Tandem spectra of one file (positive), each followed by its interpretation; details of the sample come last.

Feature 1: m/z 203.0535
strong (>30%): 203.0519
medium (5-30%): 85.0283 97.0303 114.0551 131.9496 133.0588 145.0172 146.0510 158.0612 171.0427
Low-mass fragments fit 85.0283 C4H5O2+. Observed at 0.8 min.

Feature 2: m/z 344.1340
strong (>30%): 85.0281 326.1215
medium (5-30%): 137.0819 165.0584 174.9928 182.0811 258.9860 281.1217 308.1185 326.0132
Best ion formula, uncertain: C15H22NO8+. Observed at 0.7 min.

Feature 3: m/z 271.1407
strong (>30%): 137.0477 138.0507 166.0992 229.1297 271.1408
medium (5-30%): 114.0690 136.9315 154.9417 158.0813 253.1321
Mass differences fit H2O to 253.1321. Observed at 0.7 min.

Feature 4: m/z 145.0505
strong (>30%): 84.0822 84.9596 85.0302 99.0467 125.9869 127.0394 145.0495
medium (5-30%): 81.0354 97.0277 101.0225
Mass differences fit CH2O2 to 99.0467, C2H4O2 to 85.0302, CH2O2 + H2O to 81.0354. Observed at 0.7 min.

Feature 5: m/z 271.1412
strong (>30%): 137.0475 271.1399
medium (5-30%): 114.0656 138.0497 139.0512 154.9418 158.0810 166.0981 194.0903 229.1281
Low-mass fragments fit 166.0981 C8H12N3O+. Observed at 0.8 min.

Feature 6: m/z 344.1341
strong (>30%): 119.0499 [C8H7O+] 326.1240 [C15H20NO7+ (H2O lost)]
medium (5-30%): 136.9307 144.0621 145.0510 [C6H9O4+ (C9H13NO4 lost)] 163.0617 [C6H11O5+ (C9H11NO3 lost)] 182.0818 [C9H12NO3+ (C6H10O5 lost)] 272.9648 308.1235 344.1392 [precursor]
Best ion formula, uncertain: C15H22NO8+. (p = 0.80). Observed at 0.7 min.
Possible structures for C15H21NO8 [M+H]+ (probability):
  beta-Glucopyranosyl-O-tyrosine, NC(Cc1ccc(OC2OC(CO)C(O)C(O)C2O)cc1)C(=O)O 0.14
  NC(Cc1ccc(O)cc1)C(=O)OC(C=O)C(O)C(O)C(O)CO 0.05
  other 0.81

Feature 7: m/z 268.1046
strong (>30%): 136.0627 [C5H6N5+ protonated adenine] 137.0473 [C5H5N4O+ (C5H9NO3 lost)] 268.1041 [precursor]
Likely Adenosine, Nc1ncnc2c1ncn2C1OC(CO)C(O)C1O (C10H13N5O4, [M+H]+). (p = 0.84). Observed at 0.8 min.
Possible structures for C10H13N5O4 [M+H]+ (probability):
  Adenosine, Nc1ncnc2c1ncn2C1OC(CO)C(O)C1O 0.84
  other 0.16

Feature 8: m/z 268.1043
strong (>30%): 136.0624 [C5H6N5+ (C5H8O4 lost)] 137.0469 [C5H5N4O+ (C5H9NO3 lost)] 268.1051 [precursor]
medium (5-30%): 138.0482
weak (<5%): 119.0365 133.0525 154.9443
Tentatively Adenosine, Nc1ncnc2c1ncn2C1OC(CO)C(O)C1O (C10H13N5O4, [M+H]+). (p = 0.58). Observed at 0.8 min.
Possible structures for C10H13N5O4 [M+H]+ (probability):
  Adenosine, Nc1ncnc2c1ncn2C1OC(CO)C(O)C1O 0.58
  NC1(n2cnc3c(=O)[nH]cnc32)OC(CO)CC1O 0.03
  Nc1nncc2c1ncn2C1OC(CO)C(O)C1O 0.03
  2-(6-aminopurin-9-yl)-5-methoxyoxolane-3,4-diol, COC1OC(n2cnc3c(N)ncnc32)C(O)C1O 0.03
  other 0.33

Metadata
Organism or sample type: Mus musculus
Acquired on: maXis 4G
Dose: undiluted
Setting: germ-free
Extract: methanol
Material: peripheral blood plasma
Data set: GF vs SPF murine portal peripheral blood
